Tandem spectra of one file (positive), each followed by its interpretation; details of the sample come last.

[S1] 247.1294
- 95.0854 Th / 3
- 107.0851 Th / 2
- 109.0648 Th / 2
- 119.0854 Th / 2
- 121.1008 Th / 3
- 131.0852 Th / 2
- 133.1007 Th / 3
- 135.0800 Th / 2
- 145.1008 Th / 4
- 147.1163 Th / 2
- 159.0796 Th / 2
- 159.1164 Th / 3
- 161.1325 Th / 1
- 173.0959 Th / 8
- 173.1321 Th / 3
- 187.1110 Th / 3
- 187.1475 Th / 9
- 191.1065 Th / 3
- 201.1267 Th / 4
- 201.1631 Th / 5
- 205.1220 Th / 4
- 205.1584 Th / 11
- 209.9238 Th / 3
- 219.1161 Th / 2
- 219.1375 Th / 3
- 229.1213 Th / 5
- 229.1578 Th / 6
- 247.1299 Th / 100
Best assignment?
Tentative composition C13H20NaO3+. tR 17.5 min.
Annotated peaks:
  247.1299: precursor
  205.1220: C13H17O2+ loss of H3NaO
  191.1065: C12H15O2+ loss of CH5NaO
  187.1110: C13H15O+ loss of H5NaO2
  173.1321: C13H17+ loss of H3NaO3
  173.0959: C12H13O+ loss of CH7NaO2
  161.1325: C12H17+ loss of CH3NaO3
  159.1164: C12H15+ loss of CH5NaO3
  159.0796: C11H11O+ loss of C2H9NaO2
  147.1163: C11H15+ loss of C2H5NaO3
  145.1008: C11H13+ loss of C2H7NaO3
  135.0800: C9H11O+ loss of C4H9NaO2
  133.1007: C10H13+ loss of C3H7NaO3
  131.0852: C10H11+ loss of C3H9NaO3
  121.1008: C9H13+ loss of C4H7NaO3
  119.0854: C9H11+ loss of C4H9NaO3
  109.0648: C7H9O+ loss of C6H11NaO2
  107.0851: C8H11+ loss of C5H9NaO3
  95.0854: C7H11+ loss of C6H9NaO3

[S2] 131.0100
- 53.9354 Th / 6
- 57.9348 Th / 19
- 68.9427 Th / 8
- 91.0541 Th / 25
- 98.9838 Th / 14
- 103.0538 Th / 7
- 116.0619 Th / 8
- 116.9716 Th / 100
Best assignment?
Likely inorganic or metal-containing ion. tR 17.5 min.

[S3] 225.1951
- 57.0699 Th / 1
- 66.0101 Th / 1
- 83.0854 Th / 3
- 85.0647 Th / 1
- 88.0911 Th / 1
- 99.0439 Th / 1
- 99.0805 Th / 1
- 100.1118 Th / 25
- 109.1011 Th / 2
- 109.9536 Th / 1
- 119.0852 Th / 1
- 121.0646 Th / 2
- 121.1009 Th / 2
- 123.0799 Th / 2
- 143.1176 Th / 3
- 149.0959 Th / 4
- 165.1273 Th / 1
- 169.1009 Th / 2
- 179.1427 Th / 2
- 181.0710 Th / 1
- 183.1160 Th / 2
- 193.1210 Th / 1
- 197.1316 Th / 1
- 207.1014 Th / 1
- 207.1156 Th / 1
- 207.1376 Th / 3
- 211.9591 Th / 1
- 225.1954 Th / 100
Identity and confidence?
[M+H]+ of C13H24N2O; best candidate, uncertain: Dicyclohexylurea, O=C(NC1CCCCC1)NC1CCCCC1. tR 17.5 min.
Annotated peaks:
  225.1954: precursor
  179.1427: C12H19O+ loss of CH6N2
  165.1273: C11H17O+ loss of C2H8N2
  143.1176: C7H15N2O+ loss of C6H10
  123.0799: C8H11O+ loss of C5H14N2
  121.1009: C9H13+ loss of C4H12N2O
  121.0646: C8H9O+ loss of C5H16N2
  119.0852: C9H11+ loss of C4H14N2O
  109.1011: C8H13+ loss of C5H12N2O
  100.1118: C6H14N+ loss of C7H11NO
  99.0805: C6H11O+ loss of C7H14N2
  85.0647: C5H9O+ loss of C8H16N2
  83.0854: C6H11+ loss of C7H14N2O
Possible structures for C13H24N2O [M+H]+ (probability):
  Dicyclohexylurea, O=C(NC1CCCCC1)NC1CCCCC1, p=0.58
  something else, p=0.42

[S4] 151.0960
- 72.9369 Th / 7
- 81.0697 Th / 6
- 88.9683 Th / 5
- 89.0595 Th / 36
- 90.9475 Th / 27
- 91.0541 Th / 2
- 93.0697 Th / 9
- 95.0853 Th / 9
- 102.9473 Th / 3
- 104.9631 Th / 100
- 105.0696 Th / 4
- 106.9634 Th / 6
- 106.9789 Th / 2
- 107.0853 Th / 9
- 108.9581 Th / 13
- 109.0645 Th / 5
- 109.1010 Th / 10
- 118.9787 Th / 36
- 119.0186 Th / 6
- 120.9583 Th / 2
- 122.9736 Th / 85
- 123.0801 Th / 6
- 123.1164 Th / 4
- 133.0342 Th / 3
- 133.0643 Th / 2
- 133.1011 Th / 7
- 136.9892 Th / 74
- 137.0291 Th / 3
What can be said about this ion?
C6H15O4+; most likely C6H14O4 as [M+H]+. No structure assigned. Some main peaks are unassigned, so the spectrum may be mixed. tR 17.5 min.

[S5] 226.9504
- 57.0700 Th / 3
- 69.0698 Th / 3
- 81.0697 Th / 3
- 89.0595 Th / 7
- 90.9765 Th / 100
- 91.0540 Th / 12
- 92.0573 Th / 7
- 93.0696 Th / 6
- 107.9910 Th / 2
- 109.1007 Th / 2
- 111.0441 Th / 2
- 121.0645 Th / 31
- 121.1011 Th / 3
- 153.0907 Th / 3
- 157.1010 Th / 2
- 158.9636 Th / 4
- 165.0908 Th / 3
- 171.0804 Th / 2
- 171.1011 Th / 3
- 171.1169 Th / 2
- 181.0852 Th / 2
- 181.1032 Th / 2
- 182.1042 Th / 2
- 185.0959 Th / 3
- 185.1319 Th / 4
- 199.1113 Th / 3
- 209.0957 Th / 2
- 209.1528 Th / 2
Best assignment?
Likely salt cluster ion: C3HO4F3Na3+. tR 17.6 min.

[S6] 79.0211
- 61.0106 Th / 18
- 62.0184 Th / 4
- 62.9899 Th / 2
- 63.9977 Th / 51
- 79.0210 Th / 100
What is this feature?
Dimethyl sulfoxide, C[S+](C)[O-]; C2H6OS, [M+H]+. No standard was run. tR 17.5 min.
Annotated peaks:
  79.0210: precursor
  61.0106: C2H5S+ loss of H2O
Possible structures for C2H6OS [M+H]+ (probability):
  Dimethyl sulfoxide, C[S+](C)[O-], p=0.90
  something else, p=0.10

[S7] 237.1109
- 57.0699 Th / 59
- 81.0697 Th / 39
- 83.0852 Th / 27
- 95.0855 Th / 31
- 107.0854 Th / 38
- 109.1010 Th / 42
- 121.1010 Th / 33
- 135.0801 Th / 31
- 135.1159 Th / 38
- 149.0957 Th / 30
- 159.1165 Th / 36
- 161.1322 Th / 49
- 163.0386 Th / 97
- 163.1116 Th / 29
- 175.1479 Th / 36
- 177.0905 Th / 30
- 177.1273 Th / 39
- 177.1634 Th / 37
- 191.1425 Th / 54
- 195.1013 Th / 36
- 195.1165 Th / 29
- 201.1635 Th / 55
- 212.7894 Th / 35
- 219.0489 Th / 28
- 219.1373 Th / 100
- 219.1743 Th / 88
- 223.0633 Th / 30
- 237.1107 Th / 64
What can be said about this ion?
The ion is C13H17O4+. This scan alone may not settle the call. tR 17.6 min.
Annotated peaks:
  237.1107: precursor
  195.1013: C11H15O3+ loss of C2H2O
  177.0905: C11H13O2+ loss of C2H4O2
  163.1116: C11H15O+ loss of C2H2O3
  163.0386: C9H7O3+ loss of C4H10O
  159.1165: C12H15+ loss of CH2O4
  149.0957: C10H13O+ loss of C3H4O3
  135.1159: C10H15+ loss of C3H2O4
  135.0801: C9H11O+ loss of C4H6O3
  121.1010: C9H13+ loss of C4H4O4
  109.1010: C8H13+ loss of C5H4O4
  107.0854: C8H11+ loss of C5H6O4
  95.0855: C7H11+ loss of C6H6O4
  83.0852: C6H11+ loss of C7H6O4
  81.0697: C6H9+ loss of C7H8O4
  57.0699: C4H9+ loss of C9H8O4

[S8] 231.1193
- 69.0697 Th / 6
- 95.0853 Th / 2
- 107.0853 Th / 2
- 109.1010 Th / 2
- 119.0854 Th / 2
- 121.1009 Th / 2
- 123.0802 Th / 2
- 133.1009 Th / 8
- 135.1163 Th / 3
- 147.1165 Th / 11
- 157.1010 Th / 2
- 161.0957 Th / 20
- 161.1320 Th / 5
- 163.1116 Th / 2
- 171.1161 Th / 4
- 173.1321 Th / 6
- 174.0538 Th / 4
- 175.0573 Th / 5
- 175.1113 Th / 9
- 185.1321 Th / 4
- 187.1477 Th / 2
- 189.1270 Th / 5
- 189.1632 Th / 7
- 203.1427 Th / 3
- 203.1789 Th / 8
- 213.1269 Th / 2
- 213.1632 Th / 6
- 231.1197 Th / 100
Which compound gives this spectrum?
Neutral losses: C4H8 to 175.0573. Fragments with one fitting formula: 173.1321 C13H17+, 171.1161 C13H15+, 157.1010 C12H13+, 147.1165 C11H15+, 133.1009 C10H13+, 121.1009 C9H13+, 119.0854 C9H11+, 107.0853 C8H11+, 95.0853 C7H11+, 69.0697 C5H9+. Formula: undetermined. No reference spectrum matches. tR 17.5 min.

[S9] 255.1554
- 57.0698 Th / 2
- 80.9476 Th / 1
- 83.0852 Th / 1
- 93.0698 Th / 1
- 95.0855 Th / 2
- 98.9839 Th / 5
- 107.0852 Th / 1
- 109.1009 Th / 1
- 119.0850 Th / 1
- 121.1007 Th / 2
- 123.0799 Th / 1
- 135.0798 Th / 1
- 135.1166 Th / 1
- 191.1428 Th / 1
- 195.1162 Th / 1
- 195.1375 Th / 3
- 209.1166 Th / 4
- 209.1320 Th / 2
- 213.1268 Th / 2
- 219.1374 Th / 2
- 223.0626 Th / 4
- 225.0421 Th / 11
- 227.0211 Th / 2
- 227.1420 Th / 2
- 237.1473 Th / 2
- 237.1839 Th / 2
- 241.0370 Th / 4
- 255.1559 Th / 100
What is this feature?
Fragments with one fitting formula: 83.0852 C6H11+, 57.0698 C4H9+. Formula: undetermined. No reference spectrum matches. tR 17.6 min.

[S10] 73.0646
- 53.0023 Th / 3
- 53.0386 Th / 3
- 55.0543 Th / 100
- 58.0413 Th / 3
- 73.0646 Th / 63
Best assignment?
C4H9O+; most likely C4H8O as [M+H]+. No structure assigned. tR 17.4 min.
Annotated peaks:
  73.0646: precursor
  55.0543: C4H7+ loss of H2O
Possible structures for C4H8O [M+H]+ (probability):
  Butanone, CCC(C)=O, p=0.47
  2-methylpropanal, CC(C)C=O, p=0.11
  something else, p=0.42

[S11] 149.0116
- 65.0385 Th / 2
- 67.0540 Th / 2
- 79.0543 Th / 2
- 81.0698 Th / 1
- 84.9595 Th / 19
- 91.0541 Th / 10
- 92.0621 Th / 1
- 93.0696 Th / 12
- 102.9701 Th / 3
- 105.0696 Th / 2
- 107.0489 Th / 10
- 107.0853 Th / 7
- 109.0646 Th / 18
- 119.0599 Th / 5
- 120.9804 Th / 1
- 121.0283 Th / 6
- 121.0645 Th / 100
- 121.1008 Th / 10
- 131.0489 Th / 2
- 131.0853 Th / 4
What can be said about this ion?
Formula: undetermined. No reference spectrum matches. tR 17.5 min.

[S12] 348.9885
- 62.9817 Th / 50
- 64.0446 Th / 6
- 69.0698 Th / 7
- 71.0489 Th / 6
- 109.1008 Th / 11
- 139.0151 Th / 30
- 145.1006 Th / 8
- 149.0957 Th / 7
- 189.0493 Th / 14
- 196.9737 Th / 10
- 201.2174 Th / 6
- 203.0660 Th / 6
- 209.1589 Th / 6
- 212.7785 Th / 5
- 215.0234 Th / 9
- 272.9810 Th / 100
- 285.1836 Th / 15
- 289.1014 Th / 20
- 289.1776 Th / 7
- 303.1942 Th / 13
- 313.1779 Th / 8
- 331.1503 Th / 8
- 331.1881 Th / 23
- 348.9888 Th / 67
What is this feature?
Tentatively Tris(1-chloro-2-propyl)phosphate, CC(CCl)OP(=O)(OC(C)CCl)OC(C)CCl or a related isomer (C9H18Cl3O4P, [M+Na]+). tR 17.4 min.

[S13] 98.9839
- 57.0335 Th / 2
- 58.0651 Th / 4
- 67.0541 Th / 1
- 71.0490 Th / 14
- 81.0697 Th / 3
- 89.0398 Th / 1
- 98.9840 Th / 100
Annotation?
Formula: undetermined. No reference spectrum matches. tR 17.5 min.

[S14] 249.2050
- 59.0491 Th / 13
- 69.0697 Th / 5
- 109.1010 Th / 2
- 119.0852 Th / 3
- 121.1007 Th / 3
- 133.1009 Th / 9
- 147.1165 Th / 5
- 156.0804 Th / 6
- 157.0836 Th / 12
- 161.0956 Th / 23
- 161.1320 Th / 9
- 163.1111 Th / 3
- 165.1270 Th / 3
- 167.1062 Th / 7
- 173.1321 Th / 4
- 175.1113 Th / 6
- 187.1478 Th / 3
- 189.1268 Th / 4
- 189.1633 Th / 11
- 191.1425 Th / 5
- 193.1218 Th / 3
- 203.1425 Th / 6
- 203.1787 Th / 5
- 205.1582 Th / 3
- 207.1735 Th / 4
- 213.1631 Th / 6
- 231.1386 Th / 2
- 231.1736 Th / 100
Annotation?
Fragments with one fitting formula: 59.0491 C3H7O+. Formula: undetermined. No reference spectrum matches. tR 17.5 min.

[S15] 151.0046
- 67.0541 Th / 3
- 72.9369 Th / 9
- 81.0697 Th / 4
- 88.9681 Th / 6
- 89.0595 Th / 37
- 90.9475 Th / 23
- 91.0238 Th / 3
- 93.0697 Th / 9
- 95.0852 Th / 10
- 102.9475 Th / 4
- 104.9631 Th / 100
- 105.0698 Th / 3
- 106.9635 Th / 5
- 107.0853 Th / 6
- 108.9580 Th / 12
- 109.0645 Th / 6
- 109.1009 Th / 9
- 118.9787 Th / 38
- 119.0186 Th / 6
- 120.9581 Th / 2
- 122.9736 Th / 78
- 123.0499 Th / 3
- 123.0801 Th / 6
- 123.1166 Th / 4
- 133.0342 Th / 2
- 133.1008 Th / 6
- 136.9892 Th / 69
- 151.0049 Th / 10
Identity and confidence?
Likely inorganic or metal-containing ion. tR 17.5 min.

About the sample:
MS platform: Q Exactive HF
Sample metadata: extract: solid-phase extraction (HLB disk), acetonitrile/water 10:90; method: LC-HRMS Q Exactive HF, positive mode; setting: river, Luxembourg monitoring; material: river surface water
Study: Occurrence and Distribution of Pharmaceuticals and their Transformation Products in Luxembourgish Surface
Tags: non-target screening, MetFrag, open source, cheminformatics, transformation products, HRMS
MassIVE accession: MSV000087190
